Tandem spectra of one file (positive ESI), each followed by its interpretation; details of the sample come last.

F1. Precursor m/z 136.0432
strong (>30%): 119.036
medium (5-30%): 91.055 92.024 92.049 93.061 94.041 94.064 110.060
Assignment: Unassigned. It comes off at 22 s.

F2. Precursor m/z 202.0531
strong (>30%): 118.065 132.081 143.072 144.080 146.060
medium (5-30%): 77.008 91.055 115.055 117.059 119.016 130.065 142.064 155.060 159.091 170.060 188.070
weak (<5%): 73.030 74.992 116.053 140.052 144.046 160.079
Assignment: By mass alone: 91.055 C7H7+. It comes off at 59 s.

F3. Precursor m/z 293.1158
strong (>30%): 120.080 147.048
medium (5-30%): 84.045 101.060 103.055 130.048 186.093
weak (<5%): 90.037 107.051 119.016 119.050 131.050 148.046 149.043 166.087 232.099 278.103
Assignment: By mass alone: 120.080 C8H10N+, 103.055 C8H7+, 101.060 C5H9O2+, 84.045 C4H6NO+. It comes off at 93 s.

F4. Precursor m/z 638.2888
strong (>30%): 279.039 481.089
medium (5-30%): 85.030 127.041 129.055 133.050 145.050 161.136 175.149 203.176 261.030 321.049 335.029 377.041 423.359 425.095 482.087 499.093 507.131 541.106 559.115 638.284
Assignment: By mass alone: 129.055 C6H9O3+. It comes off at 273 s.

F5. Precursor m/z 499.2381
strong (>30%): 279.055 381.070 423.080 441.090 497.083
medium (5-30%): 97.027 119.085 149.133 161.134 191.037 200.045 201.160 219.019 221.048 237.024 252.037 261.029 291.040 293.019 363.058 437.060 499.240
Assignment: By mass alone: 149.133 C11H17+, 119.085 C9H11+. It comes off at 342 s.

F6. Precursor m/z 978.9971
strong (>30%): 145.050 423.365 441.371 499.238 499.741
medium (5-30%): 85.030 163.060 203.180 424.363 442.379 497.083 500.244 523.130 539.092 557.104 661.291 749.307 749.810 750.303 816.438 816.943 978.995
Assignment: Mass differences fit C6H10O5 to 816.943. It comes off at 342 s.

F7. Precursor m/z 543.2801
strong (>30%): 85.029 [C4H5O2+] 127.039 [C6H7O3+] 141.017 145.051 [C6H9O4+] 161.133 [C12H17+] 163.060 [C6H11O5+] 175.148 [C13H19+] 217.193 405.352 423.363
medium (5-30%): 91.041 101.024 [C4H5O3+] 109.102 [C8H13+] 133.101 [C10H13+] 135.117 [C10H15+] 149.132 177.166 189.164 [C14H21+] 201.164 [C15H21+] 203.177 229.195 [C17H25+] 275.202 [C18H27O2+]
Assignment: Ion formula probably C27H43O11+. The call may need more than this one scan. It comes off at 360 s.
Candidates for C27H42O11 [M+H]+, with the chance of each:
- Cortolone-3-glucuronide, CC12CC(OC3OC(C(=O)O)C(O)C(O)C3O)CCC1CCC1C2C(=O)CC2(C)C1CCC2(O)C(O)CO: 0.15
- CC12CCC(OC3OC(C(=O)O)C(O)C(O)C3O)CC1CCC1C2C(=O)CC2(C)C1CCC2(O)C(O)CO: 0.09
- something else: 0.76

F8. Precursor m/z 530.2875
strong (>30%): 184.073 [C5H15NO4P+]
medium (5-30%): 104.111 124.998 185.076 530.284 [precursor]
Assignment: Likely the lipid PC 18:4 (C26H44NO8P, [M+H]+). It comes off at 371 s.

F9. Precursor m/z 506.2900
strong (>30%): 184.073 [C5H15NO4P+]
medium (5-30%): 104.108 [C5H14NO+] 125.001 [C2H6O4P+] 185.076 325.275 [C20H37O3+]
weak (<5%): 86.097 258.111 337.273 490.328
Assignment: Ion formula probably C24H45NO8P+. This ion alone may not settle the call. It comes off at 413 s.

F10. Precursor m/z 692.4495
strong (>30%): 184.073 [C5H15NO4P+]
medium (5-30%): 692.448 [precursor]
weak (<5%): 124.999 185.077
Assignment: Ion formula probably C35H67NO10P+. It comes off at 461 s.

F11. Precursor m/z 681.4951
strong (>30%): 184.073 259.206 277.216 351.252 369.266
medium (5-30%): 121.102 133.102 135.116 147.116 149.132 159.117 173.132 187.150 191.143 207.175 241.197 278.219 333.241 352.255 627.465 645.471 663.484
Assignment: Mass differences fit H2O to 663.484, 3 H2O to 627.465. By mass alone: 173.132 C13H17+, 159.117 C12H15+, 149.132 C11H17+, 133.102 C10H13+, 121.102 C9H13+. It comes off at 474 s.

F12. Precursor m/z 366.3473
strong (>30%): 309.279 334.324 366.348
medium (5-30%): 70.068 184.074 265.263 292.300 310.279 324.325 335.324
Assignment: Tentative formulas, best first: C22H44N3O+ (score 0.54, explains 59%). If right, neutral C22H43N3O, [M+H]+. Assuming C22H44N3O+: peaks explained: 334.324 C21H40N3+, 292.300 C20H38N+, 265.263 C17H33N2+. It comes off at 476 s.

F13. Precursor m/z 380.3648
strong (>30%): 380.364 [precursor]
medium (5-30%): 320.330 [C22H42N+] 321.317 [C22H41O+] 345.323 363.338 [C23H43N2O+]
weak (<5%): 121.074 123.117 [C9H15+] 134.088 318.319 336.362 346.330 364.338
Assignment: Ion formula probably C23H46N3O+. It comes off at 485 s.

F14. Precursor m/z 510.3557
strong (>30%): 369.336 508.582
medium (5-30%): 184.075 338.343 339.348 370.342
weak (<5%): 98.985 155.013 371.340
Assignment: Ion formula C25H53NO7P+; adduct and structure open. It comes off at 495 s.

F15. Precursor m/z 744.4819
strong (>30%): 184.073 [C5H15NO4P+] 585.451 586.455
medium (5-30%): 185.077 217.158 [C15H21O+] 273.185 [C18H25O2+] 291.195 [C18H27O3+] 313.275 [C19H37O3+] 316.225 347.221 [C21H31O4+] 577.516 587.459 603.460 [C37H63O6+] 604.465 726.472 [C39H69NO9P+]
weak (<5%): 239.236 255.174 [C18H23O+] 274.190 292.200 493.385 727.477 741.491
Assignment: Ion formula probably C39H71NO10P+. It comes off at 497 s.

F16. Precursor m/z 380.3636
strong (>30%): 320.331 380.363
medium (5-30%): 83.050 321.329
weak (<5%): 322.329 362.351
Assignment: Tentative formulas, best first: C23H46N3O+ (score 0.86, explains 59%). If right, neutral C23H45N3O, [M+H]+. Assuming C23H46N3O+: fragments: 320.331 C22H42N+, 83.050 C5H7O+. It comes off at 508 s.

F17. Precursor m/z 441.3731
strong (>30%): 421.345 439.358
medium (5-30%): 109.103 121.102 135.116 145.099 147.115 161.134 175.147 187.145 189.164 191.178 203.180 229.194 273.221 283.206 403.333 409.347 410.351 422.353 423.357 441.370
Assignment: Ion formula probably C30H49O2+. It comes off at 509 s.

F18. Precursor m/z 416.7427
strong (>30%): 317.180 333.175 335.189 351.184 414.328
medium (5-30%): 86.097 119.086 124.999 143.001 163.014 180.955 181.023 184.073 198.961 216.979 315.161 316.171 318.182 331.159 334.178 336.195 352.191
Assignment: By mass alone: 119.086 C9H11+, 86.097 C5H12N+. It comes off at 515 s.

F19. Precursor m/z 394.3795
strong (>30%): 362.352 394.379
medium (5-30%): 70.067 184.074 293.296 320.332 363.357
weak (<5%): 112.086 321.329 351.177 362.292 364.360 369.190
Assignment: Tentative formulas, best first: C24H48N3O+ (score 0.50, explains 46%). It comes off at 523 s.

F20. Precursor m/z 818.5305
strong (>30%): 184.073 633.449 635.464 636.468 759.456 [C41H69NaO9P+] 760.461 818.530 [precursor]
medium (5-30%): 86.098 [C5H12N+] 146.982 [C2H5NaO4P+] 185.075 634.453 637.472 757.441 758.444 761.467 816.515
weak (<5%): 479.213 595.473
Assignment: Likely formula C44H78NO9P ([M+Na]+, ion C44H78NNaO9P+). It comes off at 538 s.

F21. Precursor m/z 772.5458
strong (>30%): 184.073 [C5H15NO4P+]
medium (5-30%): 185.076 195.003 259.203 335.258 [C21H35O3+] 611.468 754.536 [C42H77NO8P+] 755.540
weak (<5%): 333.242 577.516 612.474 631.564 [C41H75O4+] 772.544 [precursor]
Assignment: Likely formula C42H78NO9P ([M+H]+, ion C42H79NO9P+). Likely class: Glycerophospholipids. It comes off at 546 s.

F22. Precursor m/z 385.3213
strong (>30%): 144.068 [C9H8N2+•] 161.071 [C9H9N2O+] 385.322 [precursor]
medium (5-30%): 119.087 [C9H11+] 143.061 [C9H7N2+] 171.089
weak (<5%): 116.050 [C8H6N+] 130.066 134.059 142.053 145.076 [C9H9N2+] 157.079 162.071 184.069 213.141
Assignment: Likely formula C25H40N2O ([M+H]+, ion C25H41N2O+). It comes off at 547 s.

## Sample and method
Source given for the study: food metagenome
Mass spectrometer: maXis
Material: food
Extract: ethanol-water
Method: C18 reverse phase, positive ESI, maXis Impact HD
Title: GFOP - Food - Plate1-26;28
Repository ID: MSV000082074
